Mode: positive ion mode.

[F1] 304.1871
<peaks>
159.1130, 1000 C7H15N2O2+
72.0811, 350 C4H10N+
187.1083, 231 C8H15N2O3+
179.0343, 129
86.0967, 104 C5H12N+
160.1164, 100
84.0809, 79 C5H10N+
114.0918, 72 C6H12NO+
87.0555, 72 C3H7N2O+
253.8814, 58
60.0449, 56 C2H6NO+
130.0868, 54 C6H12NO2+
90.9768, 47
186.1687, 45
70.0655, 40 C4H8N+
</peaks>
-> [M+H]+ of C13H25N3O5; a weak lead is Ser-Val-Val, CC(C)C(NC(=O)C(NC(=O)C(N)CO)C(C)C)C(=O)O or something close to it. Observed at 0.8 min.
Possible structures for C13H25N3O5 [M+H]+ (probability): 0.62 Ser-Val-Val, CC(C)C(NC(=O)C(NC(=O)C(N)CO)C(C)C)C(=O)O; 0.38 not listed

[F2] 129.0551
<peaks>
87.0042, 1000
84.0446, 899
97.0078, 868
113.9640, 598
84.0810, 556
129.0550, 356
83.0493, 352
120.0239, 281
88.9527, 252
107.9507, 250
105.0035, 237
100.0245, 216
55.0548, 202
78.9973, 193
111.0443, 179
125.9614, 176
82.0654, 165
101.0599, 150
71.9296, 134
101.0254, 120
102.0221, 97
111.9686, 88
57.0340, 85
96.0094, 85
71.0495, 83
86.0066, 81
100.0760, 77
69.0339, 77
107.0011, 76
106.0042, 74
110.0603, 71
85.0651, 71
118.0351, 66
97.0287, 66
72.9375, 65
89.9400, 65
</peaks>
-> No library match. No formula scored well. Mass differences fit H2O to 111.0443, CO to 101.0599, CH2O2 to 83.0493, C2H2O3 to 55.0548. Low-mass fragments fit 111.0443 C6H7O2+, 101.0599 C5H9O2+, 97.0287 C5H5O2+, 85.0651 C5H9O+, 84.0446 C4H6NO+, 83.0493 C5H7O+, 71.0495 C4H7O+, 69.0339 C4H5O+, 57.0340 C3H5O+, 55.0548 C4H7+. Often a marker: 84.0446 (glutamate or glutamine fragment); isomers are possible. Observed at 0.9 min.

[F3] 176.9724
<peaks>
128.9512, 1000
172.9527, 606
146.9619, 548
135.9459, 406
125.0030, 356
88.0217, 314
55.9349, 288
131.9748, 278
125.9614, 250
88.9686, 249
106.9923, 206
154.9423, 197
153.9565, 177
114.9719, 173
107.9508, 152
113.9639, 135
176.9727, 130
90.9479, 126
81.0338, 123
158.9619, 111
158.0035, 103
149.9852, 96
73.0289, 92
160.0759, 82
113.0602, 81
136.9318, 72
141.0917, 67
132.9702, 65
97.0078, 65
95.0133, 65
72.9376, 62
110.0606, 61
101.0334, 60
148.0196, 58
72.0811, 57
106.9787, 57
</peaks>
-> Reads as inorganic or metal-containing ion. Observed at 0.8 min.

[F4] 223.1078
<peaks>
120.0811, 1000 C8H10N+
166.0866, 560 C9H12NO2+
177.1027, 213 C10H13N2O+
155.9750, 160
200.9731, 119
177.9567, 103
121.0844, 84
113.9641, 70
156.9830, 67
93.0700, 66 C7H9+
137.9647, 56
206.0817, 55 C11H12NO3+
159.9694, 52
167.0898, 52
172.9529, 50
73.0288, 49 C3H5O2+
223.1078, 46 C11H15N2O3+ (precursor)
134.0605, 44 C8H8NO+
182.9624, 43
121.0652, 42 C8H9O+
165.0548, 42 C9H9O3+
174.9935, 40
</peaks>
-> Likely Glycyl-phenylalanine, NCC(=O)NC(Cc1ccccc1)C(=O)O or a close isomer (C11H14N2O3, [M+H]+). Class: Carboxylic acids and derivatives. Observed at 0.9 min.
Possible structures for C11H14N2O3 [M+H]+ (probability): 0.86 Glycyl-phenylalanine, NCC(=O)NC(Cc1ccccc1)C(=O)O; 0.14 not listed

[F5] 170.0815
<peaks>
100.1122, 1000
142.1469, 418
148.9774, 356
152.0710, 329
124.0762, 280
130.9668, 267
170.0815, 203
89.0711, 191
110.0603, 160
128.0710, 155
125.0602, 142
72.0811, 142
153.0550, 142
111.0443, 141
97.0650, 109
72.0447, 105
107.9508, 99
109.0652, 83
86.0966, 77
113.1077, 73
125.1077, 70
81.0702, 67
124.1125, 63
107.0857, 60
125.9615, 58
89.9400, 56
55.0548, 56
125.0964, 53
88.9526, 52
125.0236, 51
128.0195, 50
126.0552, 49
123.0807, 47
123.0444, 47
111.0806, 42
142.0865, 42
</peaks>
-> Likely formula C8H11NO3 ([M+H]+, ion C8H12NO3+). Some main peaks are unassigned, so the spectrum may be mixed. Observed at 0.9 min.

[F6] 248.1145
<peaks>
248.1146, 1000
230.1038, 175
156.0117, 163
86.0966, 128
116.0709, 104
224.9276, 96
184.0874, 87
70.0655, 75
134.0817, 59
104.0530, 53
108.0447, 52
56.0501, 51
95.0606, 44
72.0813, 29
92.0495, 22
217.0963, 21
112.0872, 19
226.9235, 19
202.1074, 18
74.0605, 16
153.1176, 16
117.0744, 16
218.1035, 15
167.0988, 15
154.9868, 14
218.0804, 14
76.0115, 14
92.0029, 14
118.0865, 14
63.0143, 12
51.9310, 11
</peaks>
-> Best ion formula, uncertain: C11H14N5O2+. Observed at 0.8 min.

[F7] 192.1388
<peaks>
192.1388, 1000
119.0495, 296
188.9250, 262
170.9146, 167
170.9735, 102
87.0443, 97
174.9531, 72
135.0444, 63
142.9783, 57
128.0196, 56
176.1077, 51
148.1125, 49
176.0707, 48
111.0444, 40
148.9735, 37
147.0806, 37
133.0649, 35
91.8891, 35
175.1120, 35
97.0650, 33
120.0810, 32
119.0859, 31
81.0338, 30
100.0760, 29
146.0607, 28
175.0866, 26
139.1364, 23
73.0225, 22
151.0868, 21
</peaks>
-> Ion formula C12H18NO+; adduct and structure open. A better scan would help confirm this. Observed at 0.9 min.

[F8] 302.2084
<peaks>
159.1130, 1000 C7H15N2O2+
86.0966, 998 C5H12N+
72.0811, 871 C4H10N+
185.1654, 721 C10H21N2O+
213.1604, 195 C11H21N2O2+
187.1084, 191 C8H15N2O3+
186.1688, 121
84.0810, 90 C5H10N+
203.1392, 82 C9H19N2O3+
87.1000, 74
91.8897, 63
120.0811, 62 C8H10N+
129.1027, 59 C6H13N2O+
243.1261, 59
237.9800, 57
114.0917, 56 C6H12NO+
236.0014, 56
259.9205, 56
87.0554, 54 C3H7N2O+
70.0656, 54 C4H8N+
256.7400, 52
55.0548, 50 C4H7+
116.0709, 49 C5H10NO2+
254.8347, 46
175.1189, 46
284.0914, 46
105.0701, 46 C8H9+
236.8101, 45
63.9155, 44
264.7238, 43
210.0412, 43
84.0449, 40 C4H6NO+
</peaks>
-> [M+H]+ of C14H27N3O4; a weak lead is Val-Ala-Ile, CCC(C)C(NC(=O)C(C)NC(=O)C(N)C(C)C)C(=O)O or something close to it. Observed at 0.8 min.

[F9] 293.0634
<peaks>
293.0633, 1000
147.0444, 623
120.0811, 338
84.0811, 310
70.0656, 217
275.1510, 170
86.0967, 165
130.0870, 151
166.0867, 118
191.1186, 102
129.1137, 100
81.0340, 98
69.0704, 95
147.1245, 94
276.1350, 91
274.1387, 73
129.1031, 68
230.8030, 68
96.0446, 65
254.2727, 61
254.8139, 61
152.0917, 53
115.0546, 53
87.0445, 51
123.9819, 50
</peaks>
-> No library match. No formula scored well. Low-mass fragments fit 130.0870 C6H12NO2+, 129.1137 C5H13N4+, 115.0546 C9H7+, 96.0446 C5H6NO+, 87.0445 C4H7O2+, 86.0967 C5H12N+, 84.0811 C5H10N+, 81.0340 C5H5O+, 70.0656 C4H8N+, 69.0704 C5H9+. Often a marker: 86.0967 (leucine or isoleucine immonium), 84.0811 (lysine or pipecolate immonium), 70.0656 (proline immonium); isomers are possible. Observed at 0.9 min.

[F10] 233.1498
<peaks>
132.1023, 1000 C6H14NO2+
193.9306, 824
72.0811, 705 C4H10N+
74.0604, 673 C3H8NO+
211.9410, 608
86.0966, 397 C5H12N+
173.1290, 263 C8H17N2O2+
87.0999, 197
233.1498, 176 C10H21N2O4+ (precursor)
170.9144, 169
84.0446, 166 C4H6NO+
164.0742, 157
133.1058, 149
188.9249, 120
91.8891, 112
56.0500, 96 C3H6N+
73.0846, 96
147.0479, 90
173.0960, 88
104.0531, 87
164.9307, 85
137.0603, 83 C8H9O2+
194.9414, 82
55.0006, 77
105.0700, 77 C8H9+
139.0392, 75
120.0764, 71
56.0543, 58
51.9246, 50
</peaks>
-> Likely formula C10H20N2O4 ([M+H]+, ion C10H21N2O4+). Class: Carboxylic acids and derivatives. A better scan would help confirm this. Observed at 0.9 min.

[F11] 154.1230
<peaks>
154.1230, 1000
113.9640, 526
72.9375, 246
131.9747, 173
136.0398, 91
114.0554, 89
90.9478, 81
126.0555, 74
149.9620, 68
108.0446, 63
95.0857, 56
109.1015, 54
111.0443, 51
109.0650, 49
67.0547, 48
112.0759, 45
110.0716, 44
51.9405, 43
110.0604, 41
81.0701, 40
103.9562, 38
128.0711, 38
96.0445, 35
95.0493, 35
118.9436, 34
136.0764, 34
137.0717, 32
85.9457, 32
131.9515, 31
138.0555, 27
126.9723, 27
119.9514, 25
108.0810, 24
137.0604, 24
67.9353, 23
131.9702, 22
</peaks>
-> Best ion formula, uncertain: C9H16NO+. A better scan would help confirm this. Observed at 0.8 min.

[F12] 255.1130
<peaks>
160.0759, 1000 C10H10NO+
150.0918, 124 C9H12NO+
84.0810, 120 C5H10N+
213.1239, 86
87.0442, 82 C4H7O2+
134.0968, 81 C9H12N+
89.0599, 73
161.0794, 67
239.1494, 63
255.1131, 49 C15H15N2O2+ (precursor)
70.0655, 46 C4H8N+
192.1024, 43
</peaks>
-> Best ion formula, uncertain: C15H15N2O2+. The call may need more than this one scan. Observed at 0.9 min.
Possible structures for C15H14N2O2 [M+H]+ (probability): 0.37 3-(1H-indol-3-yl)-2-pyrrol-1-ylpropanoic acid, O=C(O)C(Cc1c[nH]c2ccccc12)n1cccc1; 0.63 not listed

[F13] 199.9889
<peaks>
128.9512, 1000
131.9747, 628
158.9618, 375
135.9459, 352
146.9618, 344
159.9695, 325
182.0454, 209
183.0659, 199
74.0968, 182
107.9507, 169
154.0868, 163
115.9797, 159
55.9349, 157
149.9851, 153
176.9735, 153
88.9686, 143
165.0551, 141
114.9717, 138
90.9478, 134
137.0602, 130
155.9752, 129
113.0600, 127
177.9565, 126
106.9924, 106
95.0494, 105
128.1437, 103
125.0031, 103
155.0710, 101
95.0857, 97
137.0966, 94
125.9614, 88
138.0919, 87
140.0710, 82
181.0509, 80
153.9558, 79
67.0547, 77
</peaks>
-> Reads as inorganic or metal-containing ion. Observed at 0.8 min.

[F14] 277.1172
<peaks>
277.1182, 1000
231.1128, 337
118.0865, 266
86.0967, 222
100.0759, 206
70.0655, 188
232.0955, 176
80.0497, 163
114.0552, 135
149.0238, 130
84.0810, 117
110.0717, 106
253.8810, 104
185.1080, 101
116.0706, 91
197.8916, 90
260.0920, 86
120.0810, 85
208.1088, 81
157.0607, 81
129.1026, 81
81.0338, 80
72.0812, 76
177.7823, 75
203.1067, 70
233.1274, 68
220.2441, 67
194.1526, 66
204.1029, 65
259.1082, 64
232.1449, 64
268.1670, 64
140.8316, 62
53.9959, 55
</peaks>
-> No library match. No formula scored well. Mass differences fit NH3 to 260.0920, CO2 to 233.1274, CH3NO to 232.0955, CH2O2 to 231.1128. Low-mass fragments fit 157.0607 C6H9N2O3+, 129.1026 C6H13N2O+, 120.0810 C8H10N+, 118.0865 C5H12NO2+, 116.0706 C5H10NO2+, 114.0552 C5H8NO2+, 110.0717 C5H8N3+, 100.0759 C5H10NO+, 86.0967 C5H12N+, 84.0810 C5H10N+, 81.0338 C5H5O+, 80.0497 C5H6N+, 72.0812 C4H10N+, 70.0655 C4H8N+. Often a marker: 120.0810 (phenylalanine immonium), 110.0717 (histidine immonium), 86.0967 (leucine or isoleucine immonium); isomers are possible. Observed at 0.8 min.

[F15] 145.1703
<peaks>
100.1122, 1000 C6H14N+
122.0196, 650
86.0966, 589 C5H12N+
72.0811, 408 C4H10N+
84.0810, 277
121.9663, 183
84.9599, 146
99.0442, 143
100.0759, 135
128.1075, 122
101.1157, 110
101.0600, 110
130.0867, 102
128.0196, 93
71.0495, 90
123.9649, 79
112.1124, 75
85.0286, 69
111.0444, 67
129.1390, 64 C7H17N2+
55.0548, 64 C4H7+
118.0654, 64
58.0656, 60 C3H8N+
118.9676, 60
145.1702, 59 C8H21N2+ (precursor)
128.1437, 56 C8H18N+
87.0442, 53
103.9559, 48
60.0812, 46 C3H10N+
</peaks>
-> Likely formula C8H20N2 ([M+H]+, ion C8H21N2+). Class: Organonitrogen compounds. Observed at 0.9 min.

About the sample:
Organism or sample type: Homo sapiens
Mass spectrometer: Q Exactive
Preparation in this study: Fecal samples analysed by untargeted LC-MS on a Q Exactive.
Clinical group: inflammatory bowel disease
Material: feces
Title: IBD Stool Samples Metabolomics
Keywords: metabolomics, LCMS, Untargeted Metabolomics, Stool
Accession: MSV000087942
